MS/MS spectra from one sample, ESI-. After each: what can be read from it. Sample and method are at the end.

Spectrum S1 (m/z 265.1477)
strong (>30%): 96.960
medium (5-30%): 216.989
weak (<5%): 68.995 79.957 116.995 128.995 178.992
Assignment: [M-H]- of C12H26O4S; probably Dodecyl sulfate, CCCCCCCCCCCCOS(=O)(=O)O or a near isomer. Class: Organic sulfuric acids and derivatives. The spectrum may be mixed. RT 13.2 min. Energy setting: 45.
Chance of each structure for C12H26O4S [M-H]-: 78% Dodecyl sulfate, CCCCCCCCCCCCOS(=O)(=O)O; 22% not listed
Annotated peaks: 96.960 HO4S-

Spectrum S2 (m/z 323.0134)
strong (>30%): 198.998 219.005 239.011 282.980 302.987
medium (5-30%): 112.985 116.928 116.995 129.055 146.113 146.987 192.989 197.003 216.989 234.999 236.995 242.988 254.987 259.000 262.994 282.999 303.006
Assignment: No confident match or formula. The spectrum may be mixed. RT 13.3 min. Energy setting: 20.

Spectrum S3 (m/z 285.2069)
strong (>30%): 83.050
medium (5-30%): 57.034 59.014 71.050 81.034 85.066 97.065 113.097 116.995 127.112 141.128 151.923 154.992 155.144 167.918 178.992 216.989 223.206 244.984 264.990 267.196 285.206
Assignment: Tentatively the lipid FA 16:1;O2 (C16H30O4, [M-H]-). The spectrum may be mixed. RT 13.3 min. Energy setting: 35.
Annotated peaks: 57.034 C3H5O-; 59.014 C2H3O2-; 71.050 C4H7O-; 81.034 C5H5O-; 83.050 C5H7O-; 85.066 C5H9O-; 97.065 C6H9O-; 113.097 C7H13O-; 127.112 C8H15O-; 141.128 C9H17O-; 155.144 C10H19O-; 223.206 C15H27O- loss of CH2O3; 267.196 C16H27O3- loss of H2O; 285.206 C16H29O4- precursor

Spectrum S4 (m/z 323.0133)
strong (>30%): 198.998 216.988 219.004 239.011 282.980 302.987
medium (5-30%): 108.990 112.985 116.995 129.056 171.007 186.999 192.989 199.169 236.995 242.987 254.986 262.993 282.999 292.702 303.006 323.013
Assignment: Not annotated. The spectrum may be mixed. RT 13.3 min. Energy setting: 20.

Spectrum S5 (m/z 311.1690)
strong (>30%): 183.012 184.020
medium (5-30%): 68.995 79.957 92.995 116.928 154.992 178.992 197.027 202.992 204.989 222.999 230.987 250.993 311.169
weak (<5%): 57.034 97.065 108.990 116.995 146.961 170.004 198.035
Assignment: C17H27O3S-; most likely C17H28O3S as [M-H]-. No structure assigned. Class: Benzene and substituted derivatives. The spectrum may be mixed. RT 13.4 min. Energy setting: 45.
Chance of each structure for C17H28O3S [M-H]-: 19% 4-undecan-2-ylbenzenesulfonic acid, CCCCCCCCCC(C)c1ccc(S(=O)(=O)O)cc1; 81% not listed
Annotated peaks: 57.034 C3H5O-; 183.012 C8H7O3S-; 184.020 C8H8O3S-•; 197.027 C9H9O3S-; 311.169 C17H27O3S- precursor

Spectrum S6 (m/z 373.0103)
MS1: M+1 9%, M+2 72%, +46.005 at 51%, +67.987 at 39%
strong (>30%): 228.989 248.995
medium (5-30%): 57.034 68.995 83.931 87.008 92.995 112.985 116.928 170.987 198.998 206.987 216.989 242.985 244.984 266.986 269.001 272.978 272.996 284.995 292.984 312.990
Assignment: Unknown. RT 13.4 min. Energy setting: 35.

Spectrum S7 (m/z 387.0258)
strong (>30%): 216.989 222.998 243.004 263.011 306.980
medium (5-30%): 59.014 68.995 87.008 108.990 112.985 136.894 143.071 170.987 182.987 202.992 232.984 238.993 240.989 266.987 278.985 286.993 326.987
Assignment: No annotation. The spectrum may be mixed. RT 13.4 min. Energy setting: 35.

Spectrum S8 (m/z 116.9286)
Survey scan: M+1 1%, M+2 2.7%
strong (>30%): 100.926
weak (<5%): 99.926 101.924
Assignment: Likely inorganic or metal-containing ion. RT 13.4 min. Energy setting: 45.

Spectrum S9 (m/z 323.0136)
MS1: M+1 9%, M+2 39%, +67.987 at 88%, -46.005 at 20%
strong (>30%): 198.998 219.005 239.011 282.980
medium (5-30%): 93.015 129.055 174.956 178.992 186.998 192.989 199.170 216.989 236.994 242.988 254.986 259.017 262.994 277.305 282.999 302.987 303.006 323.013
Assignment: Mass differences fit HF to 303.006. RT 13.4 min. Energy setting: 20.

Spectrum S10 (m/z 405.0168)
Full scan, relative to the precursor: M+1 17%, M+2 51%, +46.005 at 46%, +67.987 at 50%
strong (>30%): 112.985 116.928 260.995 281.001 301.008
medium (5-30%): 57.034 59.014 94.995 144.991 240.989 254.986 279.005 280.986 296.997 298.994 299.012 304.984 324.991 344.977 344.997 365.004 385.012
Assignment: Not annotated. RT 13.4 min. Energy setting: 20.

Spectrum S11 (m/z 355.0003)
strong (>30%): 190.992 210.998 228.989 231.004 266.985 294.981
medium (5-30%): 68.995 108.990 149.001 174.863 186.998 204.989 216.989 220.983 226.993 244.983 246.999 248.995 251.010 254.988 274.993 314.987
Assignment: Not annotated. The spectrum may be mixed. RT 13.4 min. Energy setting: 35.

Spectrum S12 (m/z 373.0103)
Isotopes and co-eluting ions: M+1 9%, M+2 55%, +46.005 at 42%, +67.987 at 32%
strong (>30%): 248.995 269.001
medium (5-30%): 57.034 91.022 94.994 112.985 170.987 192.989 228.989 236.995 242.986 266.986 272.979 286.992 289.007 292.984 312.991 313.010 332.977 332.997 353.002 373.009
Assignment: No confident match or formula. RT 13.5 min. Energy setting: 20.

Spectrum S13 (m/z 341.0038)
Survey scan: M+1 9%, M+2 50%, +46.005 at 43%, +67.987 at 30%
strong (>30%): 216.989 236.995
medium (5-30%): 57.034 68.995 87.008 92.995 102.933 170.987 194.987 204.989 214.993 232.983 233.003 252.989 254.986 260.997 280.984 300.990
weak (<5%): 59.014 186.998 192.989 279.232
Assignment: Not annotated. RT 13.5 min. Energy setting: 35.

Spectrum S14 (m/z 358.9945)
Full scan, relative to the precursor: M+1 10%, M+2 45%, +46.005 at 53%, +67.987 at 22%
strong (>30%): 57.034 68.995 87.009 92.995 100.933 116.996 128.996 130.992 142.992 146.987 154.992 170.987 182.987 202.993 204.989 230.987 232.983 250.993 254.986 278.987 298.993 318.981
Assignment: Likely metal adduct ion. RT 13.5 min. Energy setting: 35.

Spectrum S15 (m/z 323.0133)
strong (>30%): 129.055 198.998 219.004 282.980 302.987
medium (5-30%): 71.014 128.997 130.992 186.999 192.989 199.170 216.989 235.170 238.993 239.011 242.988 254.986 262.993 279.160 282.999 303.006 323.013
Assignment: Unassigned. The spectrum may be mixed. RT 13.5 min. Energy setting: 20.

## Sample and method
Organism: Homo sapiens
Acquired on: Thermo Orbitrap Fusion Lumos Tribrid
Preparation in this study: Metabolomics by HILIC and reversed-phase LC-MS on Orbitrap Fusion Lumos, positive and negative ionization modes.
Run details: material: CAR-T cells; method: reversed-phase negative mode; health: leukemia, short-term responder to CD19 CAR T therapy; treatment: untreated control
Title: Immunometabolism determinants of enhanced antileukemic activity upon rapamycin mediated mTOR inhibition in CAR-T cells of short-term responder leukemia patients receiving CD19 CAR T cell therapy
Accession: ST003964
